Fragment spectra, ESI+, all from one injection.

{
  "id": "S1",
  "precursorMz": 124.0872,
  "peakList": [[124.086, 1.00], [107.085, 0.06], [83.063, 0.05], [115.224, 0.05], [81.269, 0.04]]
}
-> Composition C6H10N3+; not identified further. A better scan would help confirm this. It comes off at 578 s.

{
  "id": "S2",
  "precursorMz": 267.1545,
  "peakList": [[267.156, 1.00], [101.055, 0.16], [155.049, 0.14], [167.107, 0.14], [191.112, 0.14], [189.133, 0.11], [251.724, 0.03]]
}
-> Best ion formula, uncertain: C13H24NaO4+. A better scan would help confirm this. It comes off at 584 s.

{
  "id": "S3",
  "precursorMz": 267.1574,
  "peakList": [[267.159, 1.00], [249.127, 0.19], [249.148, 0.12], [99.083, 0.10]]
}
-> Composition C13H24NaO4+; not identified further. A better scan would help confirm this. It comes off at 585 s.

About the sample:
Source: Homo sapiens
Instrument: maXis
Sample metadata: treatment: decomposition of donor body outdoors; material: skin swab; extract: 80% methanol; method: reverse phase C18, positive ESI, maXis II; clinical group: deceased
Study: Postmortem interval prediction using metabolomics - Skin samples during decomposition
